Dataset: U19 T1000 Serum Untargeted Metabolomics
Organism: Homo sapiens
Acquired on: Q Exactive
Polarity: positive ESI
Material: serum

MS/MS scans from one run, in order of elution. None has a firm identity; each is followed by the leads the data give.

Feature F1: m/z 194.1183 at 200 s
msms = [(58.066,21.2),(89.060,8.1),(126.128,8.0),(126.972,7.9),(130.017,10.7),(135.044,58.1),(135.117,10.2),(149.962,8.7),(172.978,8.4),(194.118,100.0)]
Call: Best ion formula, uncertain: C11H16NO2+.
Annotated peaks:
- 58.066 C3H8N+ (loss of C8H8O2)
- 135.044 C8H7O2+ (loss of C3H9N)
- 135.117 C10H15+ (loss of CHNO2)
- 194.118 C11H16NO2+ precursor
Possible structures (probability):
- (3-carboxyphenyl)methyl-trimethylazanium, C[N+](C)(C)Cc1cccc(C(=O)O)c1 as [M]+, p=0.34
- (4-carboxyphenyl)methyl-trimethylazanium, C[N+](C)(C)Cc1ccc(C(=O)O)cc1 as [M]+, p=0.12
- 1,3-Benzodioxolylbutanamine, CCC(N)Cc1ccc2c(c1)OCO2 as [M+H]+, p=0.05
- not listed, p=0.49

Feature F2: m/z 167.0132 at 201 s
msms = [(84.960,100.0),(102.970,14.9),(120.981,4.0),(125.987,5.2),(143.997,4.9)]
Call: Likely inorganic or metal-containing ion.

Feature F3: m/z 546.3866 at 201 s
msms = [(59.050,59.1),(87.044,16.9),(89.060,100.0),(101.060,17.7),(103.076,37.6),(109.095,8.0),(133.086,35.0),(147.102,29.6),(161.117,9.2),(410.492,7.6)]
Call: Best ion formula, uncertain: C25H56NO11+.
Annotated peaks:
- 59.050 C3H7O+
- 87.044 C4H7O2+
- 89.060 C4H9O2+
- 101.060 C5H9O2+
- 103.076 C5H11O2+
- 133.086 C6H13O3+
- 147.102 C7H15O3+
- 161.117 C8H17O3+
Possible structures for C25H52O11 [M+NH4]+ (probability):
- CCCCOCCOCCOCCOCCOCCOCCOCCOCCOCCOCCOC, p=0.24
- not listed, p=0.76

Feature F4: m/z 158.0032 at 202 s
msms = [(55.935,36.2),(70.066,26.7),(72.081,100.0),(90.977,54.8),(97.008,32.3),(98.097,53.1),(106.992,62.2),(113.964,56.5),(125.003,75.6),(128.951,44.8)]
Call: No confident match or formula.

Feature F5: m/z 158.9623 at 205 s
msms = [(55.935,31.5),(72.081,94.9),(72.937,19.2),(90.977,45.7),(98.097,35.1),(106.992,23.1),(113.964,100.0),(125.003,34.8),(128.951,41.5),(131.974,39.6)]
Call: Likely inorganic or metal-containing ion. This scan alone may not settle the call.

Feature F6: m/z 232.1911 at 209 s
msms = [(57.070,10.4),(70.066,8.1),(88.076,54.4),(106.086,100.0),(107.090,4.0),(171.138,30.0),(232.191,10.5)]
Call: [M+H]+ of C12H25NO3, probably N,N-bis(2-hydroxyethyl)octanamide, CCCCCCCC(=O)N(CCO)CCO. Likely class: Fatty Acyls.
Annotated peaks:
- 57.070 C4H9+ from *CCCC
- 70.066 C4H8N+ (loss of C8H18O3)
- 88.076 C4H10NO+ (loss of C8H16O2)
- 106.086 C4H12NO2+ from *N(CCO)CCO
- 171.138 C10H19O2+ (loss of C2H7NO)
- 232.191 C12H26NO3+ precursor
Possible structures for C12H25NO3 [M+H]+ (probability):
- N,N-bis(2-hydroxyethyl)octanamide, CCCCCCCC(=O)N(CCO)CCO, p=0.78
- not listed, p=0.22

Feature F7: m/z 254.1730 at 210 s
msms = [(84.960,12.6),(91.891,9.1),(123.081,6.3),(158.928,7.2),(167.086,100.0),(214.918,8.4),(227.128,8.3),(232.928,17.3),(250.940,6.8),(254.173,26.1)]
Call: Composition C12H25NNaO3+; not identified further. Another ion of the same compound would help confirm this. Much of the strong signal is not assigned to this ion.

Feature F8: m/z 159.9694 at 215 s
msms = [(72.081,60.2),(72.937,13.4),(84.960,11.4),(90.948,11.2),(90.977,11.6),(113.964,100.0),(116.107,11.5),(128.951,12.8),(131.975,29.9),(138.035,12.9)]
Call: Likely inorganic or metal-containing ion.

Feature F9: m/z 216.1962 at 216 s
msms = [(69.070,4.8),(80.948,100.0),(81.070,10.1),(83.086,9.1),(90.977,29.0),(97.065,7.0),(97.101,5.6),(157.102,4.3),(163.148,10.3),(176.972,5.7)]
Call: Composition C12H26NO2+; not identified further. Much of the strong signal is not assigned to this ion.

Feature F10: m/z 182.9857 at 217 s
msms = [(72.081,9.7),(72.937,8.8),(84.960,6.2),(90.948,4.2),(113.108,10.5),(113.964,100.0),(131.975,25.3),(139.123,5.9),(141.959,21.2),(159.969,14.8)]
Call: Likely inorganic or metal-containing ion.

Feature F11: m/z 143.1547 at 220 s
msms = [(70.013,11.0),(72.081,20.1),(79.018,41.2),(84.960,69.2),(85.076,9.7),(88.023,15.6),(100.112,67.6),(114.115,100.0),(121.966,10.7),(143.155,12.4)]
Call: C8H19N2+; most likely C8H18N2 as [M+H]+. No structure assigned.
Annotated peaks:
- 72.081 C4H10N+ (loss of C4H9N)
- 85.076 C4H9N2+ (loss of C4H10)
- 100.112 C6H14N+ (loss of C2H5N)
- 143.155 C8H19N2+ precursor

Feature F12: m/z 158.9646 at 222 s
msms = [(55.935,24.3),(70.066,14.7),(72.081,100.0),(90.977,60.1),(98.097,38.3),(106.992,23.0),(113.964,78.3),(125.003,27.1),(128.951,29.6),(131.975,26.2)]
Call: Likely inorganic or metal-containing ion. This scan alone may not settle the call.

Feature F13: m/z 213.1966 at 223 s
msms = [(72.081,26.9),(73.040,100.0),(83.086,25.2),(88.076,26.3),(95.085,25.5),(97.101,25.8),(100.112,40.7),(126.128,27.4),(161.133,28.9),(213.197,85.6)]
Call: C12H25N2O+; most likely C12H24N2O as [M+H]+. No structure assigned.
Annotated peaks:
- 72.081 C4H10N+ (loss of C8H15NO)
- 73.040 C2H5N2O+ (loss of C10H20)
- 83.086 C6H11+ (loss of C6H14N2O)
- 88.076 C4H10NO+ (loss of C8H15N)
- 95.085 C7H11+ (loss of C5H14N2O)
- 97.101 C7H13+ (loss of C5H12N2O)
- 100.112 C6H14N+ (loss of C6H11NO)
- 126.128 C8H16N+ (loss of C4H9NO)
- 213.197 C12H25N2O+ precursor

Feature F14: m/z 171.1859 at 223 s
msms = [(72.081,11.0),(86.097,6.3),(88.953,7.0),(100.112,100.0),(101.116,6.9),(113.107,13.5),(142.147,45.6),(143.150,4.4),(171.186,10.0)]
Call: C10H23N2+; most likely C10H22N2 as [M+H]+. No structure assigned.
Annotated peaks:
- 72.081 C4H10N+ (loss of C6H13N)
- 86.097 C5H12N+ (loss of C5H11N)
- 100.112 C6H14N+ (loss of C4H9N)
- 113.107 C6H13N2+ (loss of C4H10)
- 171.186 C10H23N2+ precursor
Possible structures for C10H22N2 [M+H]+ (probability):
- N,N,N',N'-tetraethylethene-1,2-diamine, CCN(C=CN(CC)CC)CC, p=0.17
- not listed, p=0.83

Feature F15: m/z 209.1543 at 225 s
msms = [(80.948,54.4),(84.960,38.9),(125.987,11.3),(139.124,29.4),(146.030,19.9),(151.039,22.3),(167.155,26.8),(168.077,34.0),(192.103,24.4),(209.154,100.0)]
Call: Small ions: 167.155 C10H19N2+, 139.124 C8H15N2+.

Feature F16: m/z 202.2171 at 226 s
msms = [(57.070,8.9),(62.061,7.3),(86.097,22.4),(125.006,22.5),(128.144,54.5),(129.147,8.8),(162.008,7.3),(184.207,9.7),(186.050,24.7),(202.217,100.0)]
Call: C12H28NO+; most likely C12H27NO as [M+H]+. No structure assigned.
Annotated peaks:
- 57.070 C4H9+ (loss of C8H19NO)
- 62.061 C2H8NO+ (loss of C10H20)
- 86.097 C5H12N+ (loss of C7H16O)
- 128.144 C8H18N+ (loss of C4H10O)
- 184.207 C12H26N+ (loss of H2O)
- 202.217 C12H28NO+ precursor

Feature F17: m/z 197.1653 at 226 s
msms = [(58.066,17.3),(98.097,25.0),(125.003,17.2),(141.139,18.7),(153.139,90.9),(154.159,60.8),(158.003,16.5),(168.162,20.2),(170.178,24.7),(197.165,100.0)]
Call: Best ion formula, uncertain: C11H21N2O+.
Annotated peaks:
- 58.066 C3H8N+ (loss of C8H13NO)
- 98.097 C6H12N+ (loss of C5H9NO)
- 141.139 C8H17N2+ (loss of C3H4O)
- 153.139 C9H17N2+ (loss of C2H4O)
- 154.159 C10H20N+ (loss of HNCO)
- 197.165 C11H21N2O+ precursor
Possible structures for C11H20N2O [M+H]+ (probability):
- CC(C)=CCCC(C)=CCNC(N)=O (in silico), p=0.15
- not listed, p=0.85

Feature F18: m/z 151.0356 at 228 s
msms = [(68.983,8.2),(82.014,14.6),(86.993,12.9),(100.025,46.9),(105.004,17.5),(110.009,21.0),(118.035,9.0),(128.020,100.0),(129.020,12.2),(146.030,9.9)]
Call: Reads as magnesium adduct ion (MgC5H7N2O2+).

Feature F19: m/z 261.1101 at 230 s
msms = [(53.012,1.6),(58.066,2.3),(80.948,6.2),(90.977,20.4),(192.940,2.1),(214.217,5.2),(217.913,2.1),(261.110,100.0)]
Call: Composition C13H18NaO4+; not identified further. Another ion of the same compound would help confirm this.

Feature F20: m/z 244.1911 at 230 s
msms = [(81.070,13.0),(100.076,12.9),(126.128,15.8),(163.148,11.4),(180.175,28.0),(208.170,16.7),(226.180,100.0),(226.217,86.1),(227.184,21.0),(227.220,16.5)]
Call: C13H26NO3+; most likely C13H25NO3 as [M+H]+. No structure assigned. Likely class: Fatty Acyls.
Annotated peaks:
- 81.070 C6H9+ (loss of C7H17NO3)
- 100.076 C5H10NO+ (loss of C8H16O2)
- 126.128 C8H16N+ (loss of C5H10O3)
- 163.148 C12H19+ (loss of CH7NO3)
- 180.175 C12H22N+ (loss of CH2O2 + H2O)
- 208.170 C13H22NO+ (loss of 2 H2O)
- 226.180 C13H24NO2+ (loss of H2O)
Possible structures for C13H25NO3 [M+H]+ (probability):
- 13-amino-13-oxotridecanoic acid, NC(=O)CCCCCCCCCCCC(=O)O (in silico), p=0.21
- not listed, p=0.79

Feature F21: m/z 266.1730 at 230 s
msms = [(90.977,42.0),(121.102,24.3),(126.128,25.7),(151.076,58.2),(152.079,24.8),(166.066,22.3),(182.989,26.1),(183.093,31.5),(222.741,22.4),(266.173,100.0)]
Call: Composition C13H25NNaO3+; not identified further. Another ion of the same compound would help confirm this. Much of the strong signal is not assigned to this ion.

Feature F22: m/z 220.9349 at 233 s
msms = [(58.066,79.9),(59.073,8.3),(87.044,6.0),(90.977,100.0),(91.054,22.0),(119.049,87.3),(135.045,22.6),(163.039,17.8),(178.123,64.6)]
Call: Likely inorganic or metal-containing ion. This scan alone may not settle the call.

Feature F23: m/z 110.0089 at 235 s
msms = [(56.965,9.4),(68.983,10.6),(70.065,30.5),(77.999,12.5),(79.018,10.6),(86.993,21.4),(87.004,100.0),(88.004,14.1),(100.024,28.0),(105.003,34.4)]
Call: Reads as magnesium adduct ion (MgC3H4NO2+).

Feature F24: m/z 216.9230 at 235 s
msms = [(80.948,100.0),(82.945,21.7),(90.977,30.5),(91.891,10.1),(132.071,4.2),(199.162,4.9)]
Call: Reads as salt cluster ion (C2O2ClF3Na3+).

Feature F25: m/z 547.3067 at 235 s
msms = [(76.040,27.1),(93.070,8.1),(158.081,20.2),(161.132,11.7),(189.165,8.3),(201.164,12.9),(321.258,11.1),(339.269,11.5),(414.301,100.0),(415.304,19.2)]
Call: Best ion formula, uncertain: C26H47N2O8S+.

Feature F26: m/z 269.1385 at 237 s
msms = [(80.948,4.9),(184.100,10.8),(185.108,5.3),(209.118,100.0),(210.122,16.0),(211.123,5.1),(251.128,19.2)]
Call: C14H21O5+; most likely C14H20O5 as [M+H]+. No structure assigned.
Annotated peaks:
- 209.118 C12H17O3+ (loss of C2H4O2)
- 251.128 C14H19O4+ (loss of H2O)
Possible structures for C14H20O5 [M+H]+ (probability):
- CCCCCc1oc(CCC(=O)O)c(C(=O)O)c1C, p=0.51
- not listed, p=0.49

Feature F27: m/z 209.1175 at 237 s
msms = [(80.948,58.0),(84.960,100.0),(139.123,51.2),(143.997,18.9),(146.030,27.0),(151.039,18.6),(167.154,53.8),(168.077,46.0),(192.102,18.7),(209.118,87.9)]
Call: Best ion formula, uncertain: C12H17O3+. This scan alone may not settle the call. Much of the strong signal is not assigned to this ion.

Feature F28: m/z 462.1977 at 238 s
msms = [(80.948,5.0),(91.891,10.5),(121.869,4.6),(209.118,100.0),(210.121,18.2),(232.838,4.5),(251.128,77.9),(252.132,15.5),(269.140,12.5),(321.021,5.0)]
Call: Best ion formula, uncertain: C20H32NO11+. This scan alone may not settle the call.
Annotated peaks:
- 209.118 C12H17O3+
- 251.128 C14H19O4+
- 269.140 C14H21O5+ (loss of C6H11NO6)

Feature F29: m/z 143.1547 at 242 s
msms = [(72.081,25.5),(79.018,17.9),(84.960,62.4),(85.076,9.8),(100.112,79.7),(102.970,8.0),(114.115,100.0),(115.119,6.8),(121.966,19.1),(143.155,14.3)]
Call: C8H19N2+; most likely C8H18N2 as [M+H]+. No structure assigned.
Annotated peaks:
- 72.081 C4H10N+ (loss of C4H9N)
- 85.076 C4H9N2+ (loss of C4H10)
- 100.112 C6H14N+ (loss of C2H5N)
- 143.155 C8H19N2+ precursor

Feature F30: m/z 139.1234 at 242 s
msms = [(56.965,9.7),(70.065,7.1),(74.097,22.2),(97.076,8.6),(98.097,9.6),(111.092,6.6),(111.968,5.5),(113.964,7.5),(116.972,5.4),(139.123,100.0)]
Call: Best ion formula, uncertain: C8H15N2+. The call may need more than this one scan.
Annotated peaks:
- 70.065 C4H8N+ (loss of C4H7N)
- 74.097 C4H12N+ (loss of C4H3N)
- 97.076 C5H9N2+ (loss of C3H6)
- 98.097 C6H12N+ (loss of C2H3N)
- 111.092 C6H11N2+ (loss of C2H4)
- 139.123 C8H15N2+ precursor

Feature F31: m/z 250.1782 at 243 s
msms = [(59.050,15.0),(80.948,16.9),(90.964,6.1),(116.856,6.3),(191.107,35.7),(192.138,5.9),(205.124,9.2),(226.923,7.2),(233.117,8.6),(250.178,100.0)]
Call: Composition C13H25NNaO2+; not identified further. Another ion of the same compound would help confirm this.

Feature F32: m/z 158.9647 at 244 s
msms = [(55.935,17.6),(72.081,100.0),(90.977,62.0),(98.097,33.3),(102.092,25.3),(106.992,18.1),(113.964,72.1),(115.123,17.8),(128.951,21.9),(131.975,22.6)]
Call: Likely inorganic or metal-containing ion. This scan alone may not settle the call.

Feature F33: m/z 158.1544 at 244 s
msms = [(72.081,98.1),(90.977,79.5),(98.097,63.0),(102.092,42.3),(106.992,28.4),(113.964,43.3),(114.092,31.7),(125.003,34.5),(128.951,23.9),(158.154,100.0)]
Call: C9H20NO+; most likely C9H19NO as [M+H]+. No structure assigned.

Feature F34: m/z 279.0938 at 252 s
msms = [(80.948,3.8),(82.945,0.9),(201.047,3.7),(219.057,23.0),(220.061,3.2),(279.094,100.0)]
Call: Best ion formula, uncertain: C18H16OP+.
